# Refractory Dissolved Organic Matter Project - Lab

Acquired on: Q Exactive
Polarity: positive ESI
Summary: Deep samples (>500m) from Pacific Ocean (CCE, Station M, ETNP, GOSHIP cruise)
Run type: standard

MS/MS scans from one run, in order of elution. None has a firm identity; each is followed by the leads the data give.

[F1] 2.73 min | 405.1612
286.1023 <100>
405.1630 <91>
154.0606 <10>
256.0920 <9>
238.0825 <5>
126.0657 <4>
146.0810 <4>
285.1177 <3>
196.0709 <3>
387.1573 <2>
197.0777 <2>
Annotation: Fragments with one fitting formula: 154.0606 C6H8N3O2+. Tentative formulas, best first: C15H25N4O9+ 0.37. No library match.

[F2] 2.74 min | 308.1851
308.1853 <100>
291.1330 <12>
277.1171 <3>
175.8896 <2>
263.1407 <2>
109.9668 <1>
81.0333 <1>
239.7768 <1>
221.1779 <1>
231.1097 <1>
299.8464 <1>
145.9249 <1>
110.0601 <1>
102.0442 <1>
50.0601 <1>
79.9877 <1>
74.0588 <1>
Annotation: Reads as metal adduct ion. This scan alone may not settle the call.

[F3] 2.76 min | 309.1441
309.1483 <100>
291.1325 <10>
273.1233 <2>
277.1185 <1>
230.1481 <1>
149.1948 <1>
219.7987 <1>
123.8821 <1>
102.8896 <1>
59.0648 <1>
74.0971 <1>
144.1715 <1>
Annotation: Losses from the precursor: H2O to 291.1325, CH4O to 277.1185, 2 H2O to 273.1233. Tentative formulas, best first: C15H21N2O5+ 0.90. If right, neutral C15H20N2O5, [M+H]+. Under C15H21N2O5+: main product ions: 291.1325 C15H19N2O4+, 277.1185 C14H17N2O4+, 273.1233 C15H17N2O3+, 74.0971 C4H12N+. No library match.

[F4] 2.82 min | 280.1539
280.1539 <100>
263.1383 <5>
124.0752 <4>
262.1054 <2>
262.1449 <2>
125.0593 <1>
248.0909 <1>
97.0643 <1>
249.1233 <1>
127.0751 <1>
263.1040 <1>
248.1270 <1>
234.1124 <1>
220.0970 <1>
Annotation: Composition C15H22NO4+; not identified further.

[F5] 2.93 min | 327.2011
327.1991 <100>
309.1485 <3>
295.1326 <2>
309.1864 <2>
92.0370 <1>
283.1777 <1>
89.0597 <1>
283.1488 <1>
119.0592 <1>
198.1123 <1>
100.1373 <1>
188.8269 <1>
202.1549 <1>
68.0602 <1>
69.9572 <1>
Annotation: Tentative composition C14H31O8+. This scan alone may not settle the call.

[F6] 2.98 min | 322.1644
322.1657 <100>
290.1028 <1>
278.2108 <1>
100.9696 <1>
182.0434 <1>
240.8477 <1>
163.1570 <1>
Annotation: Tentative composition C17H24NO5+. This scan alone may not settle the call.

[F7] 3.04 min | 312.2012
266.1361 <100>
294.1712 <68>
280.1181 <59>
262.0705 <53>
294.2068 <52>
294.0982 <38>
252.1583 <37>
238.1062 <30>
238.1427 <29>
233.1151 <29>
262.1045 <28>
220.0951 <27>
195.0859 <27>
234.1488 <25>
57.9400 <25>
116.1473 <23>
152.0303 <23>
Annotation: Composition C13H30NO7+; not identified further. This scan alone may not settle the call.

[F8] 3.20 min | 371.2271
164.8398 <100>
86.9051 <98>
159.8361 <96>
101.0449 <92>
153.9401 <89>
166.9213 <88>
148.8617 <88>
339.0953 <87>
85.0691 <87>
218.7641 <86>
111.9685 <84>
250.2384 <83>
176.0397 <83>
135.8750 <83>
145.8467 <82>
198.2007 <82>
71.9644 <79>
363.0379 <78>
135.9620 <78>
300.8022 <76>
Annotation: Composition C16H35O9+; not identified further. This scan alone may not settle the call.

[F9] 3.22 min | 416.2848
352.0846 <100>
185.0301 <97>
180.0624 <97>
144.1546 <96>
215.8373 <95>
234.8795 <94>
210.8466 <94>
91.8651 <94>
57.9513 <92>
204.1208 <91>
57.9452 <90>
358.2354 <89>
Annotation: Tentative composition C18H42NO9+. This scan alone may not settle the call.

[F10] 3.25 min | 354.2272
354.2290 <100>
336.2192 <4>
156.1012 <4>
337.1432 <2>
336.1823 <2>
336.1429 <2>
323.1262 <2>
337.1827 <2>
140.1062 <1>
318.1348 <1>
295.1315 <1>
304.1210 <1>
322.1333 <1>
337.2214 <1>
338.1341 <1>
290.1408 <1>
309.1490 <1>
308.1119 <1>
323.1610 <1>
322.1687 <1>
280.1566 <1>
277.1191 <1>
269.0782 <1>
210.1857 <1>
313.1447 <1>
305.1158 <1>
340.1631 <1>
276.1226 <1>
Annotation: Fragments with one fitting formula: 156.1012 C8H14NO2+, 140.1062 C8H14NO+. Formula: undetermined. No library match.

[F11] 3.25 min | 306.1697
306.1703 <100> "C17H24NO4+ precursor"
262.2155 <2>
288.1591 <2> "C17H22NO3+ (loss of H2O)"
274.1437 <2> "C16H20NO3+ (loss of CH4O)"
127.0751 <1> "C7H11O2+"
256.1334 <1> "C16H18NO2+ (loss of CH6O2)"
Annotation: Likely formula C17H23NO4 ([M+H]+, ion C17H24NO4+).
Chance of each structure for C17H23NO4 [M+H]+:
- COC1CC=C2CCN3CCCC4(O)COC(=O)C=C4C23C1 (0.37)
- COC1CC=C2CCN3CCCC4(CO)OC(=O)C=C4C23C1 (0.17)
- something else (0.46)

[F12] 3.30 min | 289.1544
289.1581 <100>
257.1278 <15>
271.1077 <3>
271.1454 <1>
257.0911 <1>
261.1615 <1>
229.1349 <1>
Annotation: Losses from the precursor: CH4O to 257.1278. Tentative formulas, best first: C16H21N2O3+ 0.73. If right, neutral C16H20N2O3, [M+H]+. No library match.

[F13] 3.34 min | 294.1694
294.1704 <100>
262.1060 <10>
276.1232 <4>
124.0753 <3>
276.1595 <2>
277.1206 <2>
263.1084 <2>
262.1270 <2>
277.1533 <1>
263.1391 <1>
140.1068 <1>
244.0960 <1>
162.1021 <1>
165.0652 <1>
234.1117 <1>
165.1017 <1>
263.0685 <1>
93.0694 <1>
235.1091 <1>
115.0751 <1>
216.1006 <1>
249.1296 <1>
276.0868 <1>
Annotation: Tentative composition C16H24NO4+. This spectrum alone may not be enough to confirm it.

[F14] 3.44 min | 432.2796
133.0855 <100> "C6H13O3+ (*CCOCCOCCO)"
89.0593 <81> "C4H9O2+ (*CCOCCO)"
177.1117 <25> "C8H17O4+ (*CCOCCOCCOCCO)"
107.0699 <7> "C4H11O3+ (*OCCOCCO)"
87.0437 <5> "C4H7O2+"
415.2530 <4>
131.0698 <3>
221.1376 <3>
371.2262 <2>
151.0963 <2>
239.1483 <2>
Annotation: [M+NH4]+ of C18H38O10, probably Nonaethylene glycol, OCCOCCOCCOCCOCCOCCOCCOCCOCCO. Likely class: Organooxygen compounds.
Chance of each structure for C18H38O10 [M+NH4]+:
- Nonaethylene glycol, OCCOCCOCCOCCOCCOCCOCCOCCOCCO (0.88)
- something else (0.12)

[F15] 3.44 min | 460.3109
133.0855 <100> "C6H13O3+"
89.0593 <86> "C4H9O2+"
177.1122 <30> "C8H17O4+"
442.1920 <22>
437.2365 <15>
449.6754 <8>
422.0703 <8>
194.8305 <8>
457.6646 <7>
428.1830 <7>
430.9898 <7>
181.2286 <7>
101.9816 <7>
78.0455 <7>
71.0406 <6>
73.0312 <6>
97.0461 <6>
Annotation: Likely formula C20H42O10 ([M+NH4]+, ion C20H46NO10+). Likely class: Organooxygen compounds. This scan alone may not settle the call.
Chance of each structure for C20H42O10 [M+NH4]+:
- OCCOCCOCCOCCOCCCCOCCOCCOCCOCCO (0.26)
- PEG-10EO, CCOCCOCCOCCOCCOCCOCCOCCOCCOCCO (0.07)
- something else (0.67)

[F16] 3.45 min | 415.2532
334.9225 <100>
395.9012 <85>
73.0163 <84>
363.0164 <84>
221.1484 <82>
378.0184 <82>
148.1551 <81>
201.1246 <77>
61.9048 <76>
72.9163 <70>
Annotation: Composition C18H39O10+; not identified further. This scan alone may not settle the call.

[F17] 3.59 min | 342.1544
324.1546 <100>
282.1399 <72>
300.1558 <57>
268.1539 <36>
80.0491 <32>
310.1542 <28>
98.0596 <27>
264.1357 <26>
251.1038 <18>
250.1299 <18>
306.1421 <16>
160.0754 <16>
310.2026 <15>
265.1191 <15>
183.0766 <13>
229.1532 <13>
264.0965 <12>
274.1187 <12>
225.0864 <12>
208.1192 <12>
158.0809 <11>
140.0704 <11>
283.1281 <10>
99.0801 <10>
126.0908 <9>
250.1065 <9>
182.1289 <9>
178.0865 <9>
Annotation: Composition C16H24NO7+; not identified further. This scan alone may not settle the call.

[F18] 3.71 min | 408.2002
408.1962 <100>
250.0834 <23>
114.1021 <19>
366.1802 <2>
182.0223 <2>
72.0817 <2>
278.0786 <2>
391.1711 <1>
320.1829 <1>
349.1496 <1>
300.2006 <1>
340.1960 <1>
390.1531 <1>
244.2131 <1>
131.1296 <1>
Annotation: Fragments with one fitting formula: 114.1021 C5H12N3+. Tentative formulas, best first: C16H31ClN5O5+ 0.11; C20H27N5NaO3+ 0.08. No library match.

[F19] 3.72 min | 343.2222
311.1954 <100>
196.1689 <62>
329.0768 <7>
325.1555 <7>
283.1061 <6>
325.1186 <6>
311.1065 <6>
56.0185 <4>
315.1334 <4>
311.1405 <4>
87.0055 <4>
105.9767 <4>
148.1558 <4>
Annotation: Losses from the precursor: CH4O to 311.1954. Tentative formulas, best first: C17H31N2O5+ 0.33. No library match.
